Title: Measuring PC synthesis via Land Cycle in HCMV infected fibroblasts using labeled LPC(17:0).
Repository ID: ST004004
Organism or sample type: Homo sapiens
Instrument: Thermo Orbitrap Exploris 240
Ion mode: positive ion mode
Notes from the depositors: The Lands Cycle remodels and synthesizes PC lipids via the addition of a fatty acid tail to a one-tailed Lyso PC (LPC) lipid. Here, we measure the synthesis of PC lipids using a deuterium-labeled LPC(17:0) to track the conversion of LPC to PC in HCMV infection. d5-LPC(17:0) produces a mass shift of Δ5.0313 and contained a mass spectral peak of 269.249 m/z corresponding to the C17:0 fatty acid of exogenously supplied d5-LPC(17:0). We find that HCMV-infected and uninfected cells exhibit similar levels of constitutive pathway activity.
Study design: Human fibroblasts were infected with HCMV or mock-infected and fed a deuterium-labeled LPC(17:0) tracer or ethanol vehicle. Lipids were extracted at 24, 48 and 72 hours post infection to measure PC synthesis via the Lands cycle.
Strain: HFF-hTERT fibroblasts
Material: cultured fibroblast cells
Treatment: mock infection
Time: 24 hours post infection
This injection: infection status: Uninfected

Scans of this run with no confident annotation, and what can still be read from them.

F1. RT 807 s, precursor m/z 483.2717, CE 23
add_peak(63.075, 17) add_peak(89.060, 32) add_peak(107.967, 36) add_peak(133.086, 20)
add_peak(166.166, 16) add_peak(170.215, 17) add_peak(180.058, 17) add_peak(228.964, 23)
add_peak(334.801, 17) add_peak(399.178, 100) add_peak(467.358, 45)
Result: Formula: undetermined. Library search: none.

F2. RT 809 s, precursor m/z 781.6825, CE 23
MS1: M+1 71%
add_peak(413.339, 10) [C26H46NaO2+] add_peak(431.106, 1) add_peak(586.662, 1) add_peak(668.150, 1)
add_peak(726.712, 1) add_peak(781.682, 100) [precursor]
Result: Tentatively the lipid CE 26:3 (C53H90O2, [M+Na]+). This ion alone may not settle the call.

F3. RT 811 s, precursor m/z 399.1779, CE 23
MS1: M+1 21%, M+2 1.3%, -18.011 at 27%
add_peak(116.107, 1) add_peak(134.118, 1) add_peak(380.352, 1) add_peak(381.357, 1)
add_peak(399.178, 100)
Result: Tentative composition C21H28NaO6+. This ion alone may not settle the call.

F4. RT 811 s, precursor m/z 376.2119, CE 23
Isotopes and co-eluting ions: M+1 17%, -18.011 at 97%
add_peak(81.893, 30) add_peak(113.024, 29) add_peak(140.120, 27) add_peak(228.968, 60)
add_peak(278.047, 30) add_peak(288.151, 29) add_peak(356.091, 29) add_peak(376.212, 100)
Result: Tentative composition C21H30NO5+. This scan alone may not settle the call.

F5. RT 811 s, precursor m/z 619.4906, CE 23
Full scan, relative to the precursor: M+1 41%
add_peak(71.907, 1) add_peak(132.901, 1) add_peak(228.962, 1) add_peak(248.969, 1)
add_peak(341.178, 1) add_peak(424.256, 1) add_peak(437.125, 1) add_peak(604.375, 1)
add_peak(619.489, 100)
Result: The ion is C36H68NaO6+. This ion alone may not settle the call.

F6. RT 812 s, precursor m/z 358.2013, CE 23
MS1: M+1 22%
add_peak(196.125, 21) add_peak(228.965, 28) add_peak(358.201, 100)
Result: Tentative composition C21H28NO4+. This scan alone may not settle the call.

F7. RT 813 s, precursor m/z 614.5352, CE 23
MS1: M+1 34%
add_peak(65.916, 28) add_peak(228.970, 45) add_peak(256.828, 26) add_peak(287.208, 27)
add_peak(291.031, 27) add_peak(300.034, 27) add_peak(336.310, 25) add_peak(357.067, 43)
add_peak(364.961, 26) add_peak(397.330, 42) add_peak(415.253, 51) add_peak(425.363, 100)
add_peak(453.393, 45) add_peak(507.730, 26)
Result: Likely formula C36H68O6 ([M+NH4]+, ion C36H72NO6+). Much of the strong signal is not assigned to this ion.

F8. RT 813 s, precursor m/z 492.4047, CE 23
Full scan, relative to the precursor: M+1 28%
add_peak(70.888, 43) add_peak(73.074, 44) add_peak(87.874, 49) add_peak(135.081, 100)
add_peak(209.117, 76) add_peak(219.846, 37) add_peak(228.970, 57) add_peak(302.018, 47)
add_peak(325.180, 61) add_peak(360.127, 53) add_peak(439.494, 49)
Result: Tentative composition C30H54NO4+. Much of the strong signal is not assigned to this ion.

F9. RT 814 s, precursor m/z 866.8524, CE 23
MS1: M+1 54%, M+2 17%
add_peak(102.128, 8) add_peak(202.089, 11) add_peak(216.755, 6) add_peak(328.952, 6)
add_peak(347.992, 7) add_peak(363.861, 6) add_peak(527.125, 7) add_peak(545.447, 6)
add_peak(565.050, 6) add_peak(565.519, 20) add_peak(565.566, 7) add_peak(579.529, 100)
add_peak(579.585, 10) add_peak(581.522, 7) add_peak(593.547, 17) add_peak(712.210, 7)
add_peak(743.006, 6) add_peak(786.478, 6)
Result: Tentative composition C55H112NO5+. Much of the strong signal is not assigned to this ion.

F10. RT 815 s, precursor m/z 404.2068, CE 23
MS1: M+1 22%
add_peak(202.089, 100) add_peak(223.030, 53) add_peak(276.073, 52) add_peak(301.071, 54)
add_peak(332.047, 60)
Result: Tentative composition C22H30NO6+. This scan alone may not settle the call. Much of the strong signal is not assigned to this ion.

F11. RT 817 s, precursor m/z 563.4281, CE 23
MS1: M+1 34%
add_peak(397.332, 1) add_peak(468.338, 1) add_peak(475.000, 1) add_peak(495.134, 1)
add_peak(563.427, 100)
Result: Tentative composition C32H60NaO6+.

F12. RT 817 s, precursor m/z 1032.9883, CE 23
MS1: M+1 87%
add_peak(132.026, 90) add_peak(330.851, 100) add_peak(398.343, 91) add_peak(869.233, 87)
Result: Tentative composition C66H130NO6+. Much of the strong signal is not assigned to this ion.

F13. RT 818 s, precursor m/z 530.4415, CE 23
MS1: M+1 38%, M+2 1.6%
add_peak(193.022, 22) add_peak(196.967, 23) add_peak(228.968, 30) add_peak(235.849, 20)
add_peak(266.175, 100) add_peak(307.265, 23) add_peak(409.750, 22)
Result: Tentative composition C30H60NO6+. This scan alone may not settle the call. Much of the strong signal is not assigned to this ion.

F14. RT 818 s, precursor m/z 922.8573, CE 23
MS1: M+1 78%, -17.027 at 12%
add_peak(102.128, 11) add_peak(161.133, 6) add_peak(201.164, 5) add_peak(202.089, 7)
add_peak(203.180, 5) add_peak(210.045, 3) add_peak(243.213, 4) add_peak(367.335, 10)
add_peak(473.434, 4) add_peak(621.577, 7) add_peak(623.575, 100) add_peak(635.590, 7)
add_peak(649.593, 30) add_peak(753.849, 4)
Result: Formula: undetermined. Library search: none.

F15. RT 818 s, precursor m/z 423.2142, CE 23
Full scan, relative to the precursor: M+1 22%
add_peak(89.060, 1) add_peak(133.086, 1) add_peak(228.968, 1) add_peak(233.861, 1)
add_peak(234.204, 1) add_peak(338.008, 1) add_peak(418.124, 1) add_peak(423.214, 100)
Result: Tentative composition C24H32NaO5+. This ion alone may not settle the call.

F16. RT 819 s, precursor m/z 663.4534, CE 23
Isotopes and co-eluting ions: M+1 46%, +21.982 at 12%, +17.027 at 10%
add_peak(111.080, 1) add_peak(153.136, 1) add_peak(228.966, 2) add_peak(234.950, 1)
add_peak(262.873, 1) add_peak(380.352, 8) add_peak(381.356, 8) add_peak(495.265, 25) [C30H40O4P+]
add_peak(520.880, 1) add_peak(551.328, 78) [C34H48O4P+] add_peak(552.332, 2) add_peak(607.391, 100) [C38H56O4P+ loss of C4H8]
add_peak(608.395, 2) add_peak(645.601, 2) add_peak(663.452, 35) [precursor]
Result: Likely Tris(2,4-di-tert-butylphenyl)phosphate, CC(C)(C)c1ccc(OP(=O)(Oc2ccc(C(C)(C)C)cc2C(C)(C)C)Oc2ccc(C(C)(C)C)cc2C(C)(C)C)c(C(C)(C)C)c1 (C42H63O4P, [M+H]+).
Structure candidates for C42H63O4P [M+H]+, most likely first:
  Tris(2,4-di-tert-butylphenyl)phosphate, CC(C)(C)c1ccc(OP(=O)(Oc2ccc(C(C)(C)C)cc2C(C)(C)C)Oc2ccc(C(C)(C)C)cc2C(C)(C)C)c(C(C)(C)C)c1, p=0.78
  not listed, p=0.22

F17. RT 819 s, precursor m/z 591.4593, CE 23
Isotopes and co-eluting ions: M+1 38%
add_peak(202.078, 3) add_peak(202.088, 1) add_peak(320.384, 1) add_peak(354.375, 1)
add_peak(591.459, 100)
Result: Tentative composition C34H64NaO6+. This scan alone may not settle the call.

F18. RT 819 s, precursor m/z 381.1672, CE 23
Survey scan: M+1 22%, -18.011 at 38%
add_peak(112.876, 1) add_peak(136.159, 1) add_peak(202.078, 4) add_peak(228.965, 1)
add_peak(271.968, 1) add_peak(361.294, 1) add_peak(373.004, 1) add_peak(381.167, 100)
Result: Tentative composition C21H26NaO5+. This ion alone may not settle the call.

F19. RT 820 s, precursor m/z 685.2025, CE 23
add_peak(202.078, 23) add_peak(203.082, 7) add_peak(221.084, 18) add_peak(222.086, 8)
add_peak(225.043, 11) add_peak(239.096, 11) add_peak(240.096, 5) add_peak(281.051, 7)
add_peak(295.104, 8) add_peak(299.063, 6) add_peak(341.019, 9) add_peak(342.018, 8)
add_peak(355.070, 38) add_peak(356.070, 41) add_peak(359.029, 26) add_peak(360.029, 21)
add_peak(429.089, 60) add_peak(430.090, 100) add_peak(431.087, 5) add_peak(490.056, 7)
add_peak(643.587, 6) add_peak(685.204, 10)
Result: Likely siloxane background ion. The spectrum may be mixed.

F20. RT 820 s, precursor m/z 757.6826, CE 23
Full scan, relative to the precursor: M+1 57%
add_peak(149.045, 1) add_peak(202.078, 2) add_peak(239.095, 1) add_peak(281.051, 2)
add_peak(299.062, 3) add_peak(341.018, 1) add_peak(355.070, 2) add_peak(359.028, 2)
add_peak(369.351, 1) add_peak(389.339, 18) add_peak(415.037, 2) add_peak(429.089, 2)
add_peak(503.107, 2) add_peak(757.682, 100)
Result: Likely siloxane background ion.

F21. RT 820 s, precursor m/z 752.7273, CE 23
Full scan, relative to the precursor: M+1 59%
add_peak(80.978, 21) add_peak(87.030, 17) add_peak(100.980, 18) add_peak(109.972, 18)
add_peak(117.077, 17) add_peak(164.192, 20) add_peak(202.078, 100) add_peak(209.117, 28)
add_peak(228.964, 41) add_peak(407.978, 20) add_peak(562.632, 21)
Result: Tentative composition C51H94NO2+. This scan alone may not settle the call. Much of the strong signal is not assigned to this ion.

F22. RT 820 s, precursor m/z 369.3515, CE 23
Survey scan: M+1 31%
add_peak(57.070, 15) [C4H9+] add_peak(71.086, 2) [C5H11+] add_peak(81.070, 9) [C6H9+] add_peak(83.086, 1) [C6H11+]
add_peak(95.086, 2) [C7H11+] add_peak(99.080, 5) add_peak(109.101, 4) [C8H13+] add_peak(127.112, 28)
add_peak(135.117, 5) [C10H15+] add_peak(147.117, 4) [C11H15+] add_peak(149.132, 2) [C11H17+] add_peak(155.143, 2)
add_peak(161.133, 4) [C12H17+] add_peak(175.148, 2) [C13H19+] add_peak(189.164, 2) [C14H21+] add_peak(202.078, 2)
add_peak(243.211, 3) [C18H27+] add_peak(257.227, 2) [C19H29+] add_peak(259.243, 2) [C19H31+] add_peak(273.258, 1) [C20H33+ loss of C7H12]
add_peak(287.274, 1) [C21H35+ loss of C6H10] add_peak(369.351, 100) [precursor]
Result: The ion is C27H45+.
